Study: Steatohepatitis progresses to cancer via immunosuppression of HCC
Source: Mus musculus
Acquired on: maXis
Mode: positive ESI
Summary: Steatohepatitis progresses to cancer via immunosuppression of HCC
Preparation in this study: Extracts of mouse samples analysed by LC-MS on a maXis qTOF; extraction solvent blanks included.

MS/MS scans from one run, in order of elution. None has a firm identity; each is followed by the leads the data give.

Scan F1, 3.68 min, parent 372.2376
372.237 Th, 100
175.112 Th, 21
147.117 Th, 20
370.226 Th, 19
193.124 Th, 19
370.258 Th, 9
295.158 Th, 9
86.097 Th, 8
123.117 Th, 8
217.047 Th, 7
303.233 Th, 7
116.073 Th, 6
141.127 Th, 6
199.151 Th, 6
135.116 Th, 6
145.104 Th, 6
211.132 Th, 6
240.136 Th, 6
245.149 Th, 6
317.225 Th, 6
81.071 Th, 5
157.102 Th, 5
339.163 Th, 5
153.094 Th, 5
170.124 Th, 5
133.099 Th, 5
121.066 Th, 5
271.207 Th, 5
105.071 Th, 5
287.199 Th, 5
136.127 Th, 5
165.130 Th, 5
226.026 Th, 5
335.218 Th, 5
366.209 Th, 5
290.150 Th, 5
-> By mass alone: 157.102 C12H13+, 147.117 C11H15+, 135.116 C10H15+, 123.117 C9H15+, 121.066 C8H9O+, 105.071 C8H9+, 86.097 C5H12N+, 81.071 C6H9+. Commonly read as 86.097 (leucine or isoleucine immonium), though other structures fit.

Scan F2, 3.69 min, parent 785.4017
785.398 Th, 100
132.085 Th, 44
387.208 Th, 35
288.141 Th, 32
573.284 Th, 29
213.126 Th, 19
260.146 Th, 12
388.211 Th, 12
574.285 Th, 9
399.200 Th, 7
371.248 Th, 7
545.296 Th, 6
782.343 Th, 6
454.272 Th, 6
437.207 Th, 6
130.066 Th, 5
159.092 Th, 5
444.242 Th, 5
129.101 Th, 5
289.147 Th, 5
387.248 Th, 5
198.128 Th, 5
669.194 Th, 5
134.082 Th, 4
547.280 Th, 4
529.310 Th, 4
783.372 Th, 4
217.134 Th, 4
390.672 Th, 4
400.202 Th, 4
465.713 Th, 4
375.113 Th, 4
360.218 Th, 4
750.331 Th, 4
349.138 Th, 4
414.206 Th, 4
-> By mass alone: 159.092 C10H11N2+, 134.082 C5H12NO3+, 130.066 C9H8N+.

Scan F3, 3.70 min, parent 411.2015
235.060 Th, 100 <C12H11O5+ loss of C9H20O3>
291.124 Th, 95 <C16H19O5+ loss of C5H12O3>
409.220 Th, 41
275.128 Th, 21 <C16H19O4+ loss of C5H12O4>
375.179 Th, 17 <C21H27O6+ loss of 2 H2O>
409.151 Th, 16
357.172 Th, 14 <C21H25O5+ loss of 3 H2O>
393.283 Th, 14
236.068 Th, 13 <C12H12O5+•>
393.226 Th, 12
392.230 Th, 12
119.083 Th, 11
253.068 Th, 10
177.064 Th, 10
409.321 Th, 10
181.013 Th, 9 <C8H5O5+>
229.115 Th, 9
309.141 Th, 9
137.050 Th, 9
355.255 Th, 9
149.057 Th, 9
403.221 Th, 8
257.091 Th, 8
331.150 Th, 8
409.691 Th, 8
115.054 Th, 8 <C9H7+>
218.157 Th, 8
237.078 Th, 8 <C12H13O5+ loss of C9H18O3>
299.178 Th, 8
123.045 Th, 8 <C7H7O2+>
166.058 Th, 8
306.995 Th, 8
391.256 Th, 8
155.109 Th, 8
233.153 Th, 8 <C15H21O2+ loss of C6H10O6>
368.697 Th, 8
-> Ion formula probably C21H31O8+.

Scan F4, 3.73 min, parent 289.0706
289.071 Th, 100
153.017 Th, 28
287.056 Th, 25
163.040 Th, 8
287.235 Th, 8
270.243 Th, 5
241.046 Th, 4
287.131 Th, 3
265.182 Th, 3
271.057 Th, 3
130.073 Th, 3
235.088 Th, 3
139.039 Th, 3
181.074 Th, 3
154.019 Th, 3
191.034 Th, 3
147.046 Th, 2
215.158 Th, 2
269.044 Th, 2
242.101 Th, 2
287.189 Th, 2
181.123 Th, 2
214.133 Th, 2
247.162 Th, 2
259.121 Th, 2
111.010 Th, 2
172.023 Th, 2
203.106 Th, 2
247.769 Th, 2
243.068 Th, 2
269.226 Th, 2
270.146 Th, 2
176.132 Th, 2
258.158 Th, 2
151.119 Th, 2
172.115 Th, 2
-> The ion is C15H13O6+.

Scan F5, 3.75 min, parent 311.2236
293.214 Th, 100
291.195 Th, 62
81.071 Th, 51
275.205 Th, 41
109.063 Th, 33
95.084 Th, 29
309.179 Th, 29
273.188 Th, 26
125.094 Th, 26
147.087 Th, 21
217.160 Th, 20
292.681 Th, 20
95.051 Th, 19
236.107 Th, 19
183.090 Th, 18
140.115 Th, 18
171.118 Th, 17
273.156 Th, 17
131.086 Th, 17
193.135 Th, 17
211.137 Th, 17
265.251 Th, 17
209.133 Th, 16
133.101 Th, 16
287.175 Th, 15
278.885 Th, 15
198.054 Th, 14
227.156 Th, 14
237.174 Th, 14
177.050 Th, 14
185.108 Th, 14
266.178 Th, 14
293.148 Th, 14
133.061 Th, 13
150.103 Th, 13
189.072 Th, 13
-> Losses from the precursor: H2O to 293.214. By mass alone: 133.101 C10H13+, 81.071 C6H9+.

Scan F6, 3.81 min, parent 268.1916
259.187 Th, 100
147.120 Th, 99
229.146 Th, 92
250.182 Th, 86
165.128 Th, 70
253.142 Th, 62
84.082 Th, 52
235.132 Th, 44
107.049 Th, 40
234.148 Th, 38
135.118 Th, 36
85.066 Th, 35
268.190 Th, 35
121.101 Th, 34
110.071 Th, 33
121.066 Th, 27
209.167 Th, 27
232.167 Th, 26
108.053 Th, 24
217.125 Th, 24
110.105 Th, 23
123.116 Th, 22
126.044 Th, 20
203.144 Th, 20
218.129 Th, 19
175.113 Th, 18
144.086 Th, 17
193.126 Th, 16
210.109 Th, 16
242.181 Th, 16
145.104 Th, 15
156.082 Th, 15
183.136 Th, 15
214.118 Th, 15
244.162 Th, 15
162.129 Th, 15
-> Ion formula probably C15H26NO3+. Much of the strong signal is not assigned to this ion.

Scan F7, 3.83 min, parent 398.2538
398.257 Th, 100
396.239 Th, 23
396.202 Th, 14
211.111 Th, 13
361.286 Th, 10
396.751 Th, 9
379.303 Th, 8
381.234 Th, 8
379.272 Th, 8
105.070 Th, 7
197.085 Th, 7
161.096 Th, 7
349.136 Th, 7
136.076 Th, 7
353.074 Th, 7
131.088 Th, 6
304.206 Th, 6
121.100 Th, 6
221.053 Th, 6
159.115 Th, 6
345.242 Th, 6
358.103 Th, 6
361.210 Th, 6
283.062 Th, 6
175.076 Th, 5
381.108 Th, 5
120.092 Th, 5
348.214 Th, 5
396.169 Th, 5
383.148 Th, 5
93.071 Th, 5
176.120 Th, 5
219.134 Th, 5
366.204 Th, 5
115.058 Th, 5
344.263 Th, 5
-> By mass alone: 136.076 C8H10NO+, 105.070 C8H9+. Commonly read as 136.076 (tyrosine immonium), though other structures fit.

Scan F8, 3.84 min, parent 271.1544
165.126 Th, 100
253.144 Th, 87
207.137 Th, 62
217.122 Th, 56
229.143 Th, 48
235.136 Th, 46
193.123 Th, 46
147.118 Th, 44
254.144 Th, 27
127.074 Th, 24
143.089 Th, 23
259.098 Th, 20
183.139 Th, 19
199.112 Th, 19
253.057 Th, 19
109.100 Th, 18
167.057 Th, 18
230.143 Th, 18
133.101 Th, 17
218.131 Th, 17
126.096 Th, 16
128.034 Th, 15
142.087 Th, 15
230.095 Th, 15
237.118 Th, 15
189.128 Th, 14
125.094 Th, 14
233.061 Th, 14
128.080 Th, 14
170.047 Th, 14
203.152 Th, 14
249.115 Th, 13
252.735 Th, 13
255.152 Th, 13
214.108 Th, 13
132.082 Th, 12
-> Ion formula probably C14H23O5+.
